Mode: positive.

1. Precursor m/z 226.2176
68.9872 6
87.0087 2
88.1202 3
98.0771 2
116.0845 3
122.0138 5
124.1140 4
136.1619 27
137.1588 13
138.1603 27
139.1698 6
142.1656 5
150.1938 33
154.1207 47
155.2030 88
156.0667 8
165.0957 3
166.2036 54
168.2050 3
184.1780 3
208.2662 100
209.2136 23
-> Best ion formula, uncertain: C14H28NO+. A better scan would help confirm this. Much of the strong signal is not assigned to this ion. Eluted at 1680 s.

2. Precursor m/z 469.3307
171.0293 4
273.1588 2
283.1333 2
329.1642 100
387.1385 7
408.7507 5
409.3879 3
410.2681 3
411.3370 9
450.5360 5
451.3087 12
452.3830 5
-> Best ion formula, uncertain: C28H46NaO4+. A better scan would help confirm this. Much of the strong signal is not assigned to this ion. Eluted at 1680 s.

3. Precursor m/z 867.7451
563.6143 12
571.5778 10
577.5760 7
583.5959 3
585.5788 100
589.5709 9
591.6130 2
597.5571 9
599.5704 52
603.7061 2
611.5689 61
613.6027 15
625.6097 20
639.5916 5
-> Ion formula C54H100NaO6+; adduct and structure open. A better scan would help confirm this. Eluted at 1683 s.

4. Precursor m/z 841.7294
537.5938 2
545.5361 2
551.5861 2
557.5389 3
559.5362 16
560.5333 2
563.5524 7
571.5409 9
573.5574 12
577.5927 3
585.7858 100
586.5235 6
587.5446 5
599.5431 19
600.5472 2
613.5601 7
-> Ion formula C52H98NaO6+; adduct and structure open. A better scan would help confirm this. Much of the strong signal is not assigned to this ion. Eluted at 1684 s.

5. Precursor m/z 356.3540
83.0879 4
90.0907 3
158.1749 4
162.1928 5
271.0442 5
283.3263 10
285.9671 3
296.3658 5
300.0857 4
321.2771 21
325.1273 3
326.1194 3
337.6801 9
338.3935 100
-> Ion formula C22H46NO2+; adduct and structure open. Much of the strong signal is not assigned to this ion. Eluted at 1686 s.

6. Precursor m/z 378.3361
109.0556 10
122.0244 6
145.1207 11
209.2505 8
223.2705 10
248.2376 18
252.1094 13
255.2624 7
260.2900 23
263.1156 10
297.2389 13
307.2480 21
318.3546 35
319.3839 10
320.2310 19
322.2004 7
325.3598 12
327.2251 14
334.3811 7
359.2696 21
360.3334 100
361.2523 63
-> Ion formula C22H45NNaO2+; adduct and structure open. Another ion of the same compound would help confirm this. Much of the strong signal is not assigned to this ion. Eluted at 1688 s.

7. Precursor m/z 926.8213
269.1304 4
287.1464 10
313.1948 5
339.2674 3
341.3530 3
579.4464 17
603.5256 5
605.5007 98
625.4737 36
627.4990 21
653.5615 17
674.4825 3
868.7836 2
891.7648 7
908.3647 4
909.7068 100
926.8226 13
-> Ion formula C59H108NO6+; adduct and structure open. A better scan would help confirm this. Eluted at 1693 s.

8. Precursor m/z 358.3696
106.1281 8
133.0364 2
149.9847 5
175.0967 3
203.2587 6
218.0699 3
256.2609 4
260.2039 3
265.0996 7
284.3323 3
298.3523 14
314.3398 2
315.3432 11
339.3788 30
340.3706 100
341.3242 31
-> Best ion formula, uncertain: C22H48NO2+. Eluted at 1694 s.

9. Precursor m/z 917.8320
288.2558 5 C16H34NO3+
349.2841 3
502.5709 5
580.5739 8
604.2781 4
605.7793 13
622.7281 7
631.7670 26
633.6333 18 C41H81N2O2+
677.5203 3
757.7686 7
773.7343 4
791.4047 3
828.9947 6
832.1420 3
857.8229 100 C56H107NO4+•
859.8161 12 C56H107O5+
872.8573 21
898.9895 10
899.8773 11
900.5396 17
-> Best ion formula, uncertain: C57H109N2O6+. Another ion of the same compound would help confirm this. Eluted at 1696 s.

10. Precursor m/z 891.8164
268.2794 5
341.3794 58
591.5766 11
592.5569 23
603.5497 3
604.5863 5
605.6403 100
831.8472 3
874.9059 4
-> Best ion formula, uncertain: C55H107N2O6+. Another ion of the same compound would help confirm this. Eluted at 1698 s.

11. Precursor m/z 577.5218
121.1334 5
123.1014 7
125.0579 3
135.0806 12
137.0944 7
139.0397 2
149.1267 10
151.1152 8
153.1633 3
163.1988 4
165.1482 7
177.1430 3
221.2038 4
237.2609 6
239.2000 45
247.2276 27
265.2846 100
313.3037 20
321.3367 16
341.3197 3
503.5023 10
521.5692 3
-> Ion formula C37H69O4+; adduct and structure open. A better scan would help confirm this. Much of the strong signal is not assigned to this ion. Eluted at 1699 s.

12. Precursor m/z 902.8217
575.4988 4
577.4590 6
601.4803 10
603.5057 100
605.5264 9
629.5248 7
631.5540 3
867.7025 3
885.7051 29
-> Ion formula C57H108NO6+; adduct and structure open. A better scan would help confirm this. Much of the strong signal is not assigned to this ion. Eluted at 1700 s.

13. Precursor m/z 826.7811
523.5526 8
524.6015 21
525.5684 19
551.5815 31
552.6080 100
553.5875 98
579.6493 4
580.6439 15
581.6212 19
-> Best ion formula, uncertain: C51H102NO6+. The selected precursor is its M+2 isotope peak. Eluted at 1701 s.

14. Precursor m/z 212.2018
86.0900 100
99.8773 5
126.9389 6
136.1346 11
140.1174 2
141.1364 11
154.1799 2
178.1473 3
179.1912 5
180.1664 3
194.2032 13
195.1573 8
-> Best ion formula, uncertain: C13H26NO+. Much of the strong signal is not assigned to this ion. Eluted at 1704 s.

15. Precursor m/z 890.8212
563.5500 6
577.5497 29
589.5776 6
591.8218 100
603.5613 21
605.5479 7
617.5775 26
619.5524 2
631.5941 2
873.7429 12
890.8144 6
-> Best ion formula, uncertain: C56H108NO6+. A better scan would help confirm this. Eluted at 1707 s.

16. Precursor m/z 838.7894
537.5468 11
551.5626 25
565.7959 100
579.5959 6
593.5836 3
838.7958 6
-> Ion formula C52H104NO6+; adduct and structure open. A better scan would help confirm this. Much of the strong signal is not assigned to this ion. Eluted at 1707 s.

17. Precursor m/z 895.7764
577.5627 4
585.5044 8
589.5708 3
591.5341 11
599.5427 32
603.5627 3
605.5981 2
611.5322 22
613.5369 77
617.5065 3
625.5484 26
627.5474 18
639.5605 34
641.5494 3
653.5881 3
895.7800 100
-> Ion formula C56H104NaO6+; adduct and structure open. A better scan would help confirm this. Eluted at 1710 s.

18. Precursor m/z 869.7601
551.5178 2
559.6110 2
563.5645 6
565.5378 8
571.5421 3
573.5479 12 C35H73O5+
577.5661 9
579.5131 3
585.5383 45
587.5175 52
591.5772 13
599.5446 63 C40H71O3+
601.5830 19
613.5565 100 C39H74NaO3+
615.6434 3
627.5626 14
641.5953 3
-> Ion C54H102NaO6+, likely [M+Na]+ of C54H102O6; structure open. Likely class: Glycerolipids. A better scan would help confirm this. Eluted at 1712 s.

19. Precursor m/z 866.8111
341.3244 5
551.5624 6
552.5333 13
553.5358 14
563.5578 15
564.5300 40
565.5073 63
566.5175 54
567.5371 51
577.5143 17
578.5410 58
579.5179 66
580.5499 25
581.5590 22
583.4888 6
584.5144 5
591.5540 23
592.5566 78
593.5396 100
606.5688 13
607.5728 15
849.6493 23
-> Ion formula C54H106NO6+; adduct and structure open. The selected precursor is its M+2 isotope peak. Eluted at 1712 s.

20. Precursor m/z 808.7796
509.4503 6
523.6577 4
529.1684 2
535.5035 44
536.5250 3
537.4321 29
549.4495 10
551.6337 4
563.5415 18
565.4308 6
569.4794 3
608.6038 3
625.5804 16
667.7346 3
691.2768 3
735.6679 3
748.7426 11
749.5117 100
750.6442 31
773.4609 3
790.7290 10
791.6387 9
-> Best ion formula, uncertain: C51H102NO5+. Much of the strong signal is not assigned to this ion. Eluted at 1715 s.

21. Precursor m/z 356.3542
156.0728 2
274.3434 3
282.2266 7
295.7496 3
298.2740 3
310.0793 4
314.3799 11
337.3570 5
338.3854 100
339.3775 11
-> Best ion formula, uncertain: C22H46NO2+. Much of the strong signal is not assigned to this ion. Eluted at 1716 s.

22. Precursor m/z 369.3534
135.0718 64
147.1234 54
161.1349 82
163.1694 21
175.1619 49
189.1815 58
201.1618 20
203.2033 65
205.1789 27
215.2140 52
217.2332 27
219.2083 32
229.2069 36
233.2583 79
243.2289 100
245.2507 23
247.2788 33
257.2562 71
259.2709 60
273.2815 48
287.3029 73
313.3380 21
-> Ion formula C27H45+; adduct and structure open. A better scan would help confirm this. Much of the strong signal is not assigned to this ion. Eluted at 1717 s.

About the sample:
Sample origin: Homo sapiens
Mass spectrometer: LTQ Orbitrap Velos
Preparation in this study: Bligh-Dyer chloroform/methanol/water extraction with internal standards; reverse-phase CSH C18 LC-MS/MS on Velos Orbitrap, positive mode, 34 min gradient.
Treatment: viral protein NSP8 plasmid
Material: cells
Time: 48 h
Strain: HEK293T
Data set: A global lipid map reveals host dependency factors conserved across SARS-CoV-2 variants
